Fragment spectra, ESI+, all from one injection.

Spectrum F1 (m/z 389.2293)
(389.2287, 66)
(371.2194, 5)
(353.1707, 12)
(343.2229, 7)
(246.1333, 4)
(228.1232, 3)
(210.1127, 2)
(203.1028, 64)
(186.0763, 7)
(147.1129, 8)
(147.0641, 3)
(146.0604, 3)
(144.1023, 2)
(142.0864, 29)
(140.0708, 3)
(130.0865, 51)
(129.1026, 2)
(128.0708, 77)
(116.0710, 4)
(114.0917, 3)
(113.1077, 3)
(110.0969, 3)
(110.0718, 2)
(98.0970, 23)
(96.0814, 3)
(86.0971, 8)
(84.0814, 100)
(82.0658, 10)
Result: Ion C18H33N2O7+, likely [M+H]+ of C18H32N2O7; structure open. This scan alone may not settle the call. RT 3.0 min.

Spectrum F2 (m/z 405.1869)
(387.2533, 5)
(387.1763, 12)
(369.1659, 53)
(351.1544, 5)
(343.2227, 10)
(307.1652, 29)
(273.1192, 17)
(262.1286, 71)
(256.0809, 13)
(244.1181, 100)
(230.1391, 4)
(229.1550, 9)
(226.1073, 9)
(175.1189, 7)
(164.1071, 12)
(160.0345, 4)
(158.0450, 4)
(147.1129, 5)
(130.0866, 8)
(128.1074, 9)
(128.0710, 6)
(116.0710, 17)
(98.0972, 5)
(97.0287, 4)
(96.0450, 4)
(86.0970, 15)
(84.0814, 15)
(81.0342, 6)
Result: Precursor loses H2O to 387.1763, 2 H2O to 369.1659. By mass alone: 130.0866 C6H12NO2+, 128.1074 C7H14NO+, 116.0710 C5H10NO2+, 86.0970 C5H12N+, 84.0814 C5H10N+. Tentative formulas, best first: C17H29N2O9+ 0.78. The first would be C17H28N2O9 as [M+H]+. RT 2.6 min.

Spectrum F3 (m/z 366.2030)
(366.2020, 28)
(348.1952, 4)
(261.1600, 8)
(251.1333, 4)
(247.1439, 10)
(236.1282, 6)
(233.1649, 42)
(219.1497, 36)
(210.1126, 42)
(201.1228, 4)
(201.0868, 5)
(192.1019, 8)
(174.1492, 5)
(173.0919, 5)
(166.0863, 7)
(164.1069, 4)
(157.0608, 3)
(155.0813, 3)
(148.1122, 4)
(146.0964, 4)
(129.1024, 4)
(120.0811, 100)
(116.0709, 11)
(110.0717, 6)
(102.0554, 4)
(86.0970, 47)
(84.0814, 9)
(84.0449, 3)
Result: Main product ions: 233.1649 C14H21N2O+, 120.0811 C8H10N+, 86.0970 C5H12N+. Tentatively Leu-Phe-Ser, CC(C)CC(N)C(=O)NC(Cc1ccccc1)C(=O)NC(CO)C(=O)O or a related isomer (C18H27N3O5, [M+H]+). RT 2.9 min.
Ranked candidates for C18H27N3O5 [M+H]+: Leu-Phe-Ser, CC(C)CC(N)C(=O)NC(Cc1ccccc1)C(=O)NC(CO)C(=O)O: 0.07; Phe-Leu-Ser, CC(C)CC(NC(=O)C(N)Cc1ccccc1)C(=O)NC(CO)C(=O)O: 0.04; something else: 0.89

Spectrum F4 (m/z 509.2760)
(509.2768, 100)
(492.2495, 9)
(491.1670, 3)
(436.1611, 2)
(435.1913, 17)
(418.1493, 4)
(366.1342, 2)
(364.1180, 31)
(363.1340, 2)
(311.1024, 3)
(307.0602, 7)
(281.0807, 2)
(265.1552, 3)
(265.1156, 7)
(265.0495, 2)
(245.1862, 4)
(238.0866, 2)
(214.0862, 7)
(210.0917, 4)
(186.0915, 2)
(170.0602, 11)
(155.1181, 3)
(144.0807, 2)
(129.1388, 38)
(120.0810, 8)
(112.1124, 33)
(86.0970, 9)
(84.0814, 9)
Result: Precursor loses NH3 to 492.2495. Ion C28H37N4O5+, likely [M+H]+ of C28H36N4O5; structure open. This scan alone may not settle the call. RT 2.7 min.

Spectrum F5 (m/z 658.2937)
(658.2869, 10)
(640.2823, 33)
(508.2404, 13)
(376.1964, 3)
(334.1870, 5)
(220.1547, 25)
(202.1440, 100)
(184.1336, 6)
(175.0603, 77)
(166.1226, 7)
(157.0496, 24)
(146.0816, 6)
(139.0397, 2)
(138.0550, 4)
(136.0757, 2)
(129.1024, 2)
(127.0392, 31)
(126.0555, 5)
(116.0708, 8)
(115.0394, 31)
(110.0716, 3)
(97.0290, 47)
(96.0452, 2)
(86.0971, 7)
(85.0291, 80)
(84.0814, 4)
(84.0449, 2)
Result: Precursor loses H2O to 640.2823. Tentative formulas, best first: C34H42F2N3O8+ 0.79. The first would be C34H41F2N3O8 as [M+H]+. Assuming C34H42F2N3O8+: peaks explained: 640.2823 C34H40F2N3O7+, 202.1440 C10H20NO3+, 175.0603 C7H11O5+, 85.0291 C4H5O2+. RT 2.9 min.

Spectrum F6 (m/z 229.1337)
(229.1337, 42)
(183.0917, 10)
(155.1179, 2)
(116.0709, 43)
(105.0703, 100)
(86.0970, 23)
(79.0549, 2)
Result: Best ion formula, uncertain: C14H17N2O+. RT 2.7 min.

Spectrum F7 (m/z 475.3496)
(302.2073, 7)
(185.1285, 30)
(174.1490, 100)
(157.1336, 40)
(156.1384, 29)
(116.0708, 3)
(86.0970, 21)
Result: By mass alone: 86.0970 C5H12N+. Commonly read as 86.0970 (leucine or isoleucine immonium), though other structures fit. Tentative formulas, best first: C23H47N4O6+ 0.49. RT 2.9 min.

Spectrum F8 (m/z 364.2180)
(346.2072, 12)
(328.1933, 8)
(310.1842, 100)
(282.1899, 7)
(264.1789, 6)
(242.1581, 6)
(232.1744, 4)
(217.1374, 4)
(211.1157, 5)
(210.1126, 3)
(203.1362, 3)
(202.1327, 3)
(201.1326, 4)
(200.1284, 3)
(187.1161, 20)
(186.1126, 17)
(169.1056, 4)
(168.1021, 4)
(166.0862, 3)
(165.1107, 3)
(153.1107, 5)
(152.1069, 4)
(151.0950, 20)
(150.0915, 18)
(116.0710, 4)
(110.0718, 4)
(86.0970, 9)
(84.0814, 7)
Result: Precursor loses H2O to 346.2072. By mass alone: 86.0970 C5H12N+, 84.0814 C5H10N+. RT 2.6 min.

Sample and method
Organism: Mus musculus
Instrument: Q Exactive
Study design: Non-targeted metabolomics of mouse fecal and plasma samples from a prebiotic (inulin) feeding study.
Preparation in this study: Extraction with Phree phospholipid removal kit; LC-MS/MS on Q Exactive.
Treatment: inulin prebiotic
Extract: Phree phospholipid removal kit
Material: feces
Data set: Plasma and Fecal Samples
Tags: metabolomics, plasma
Accession: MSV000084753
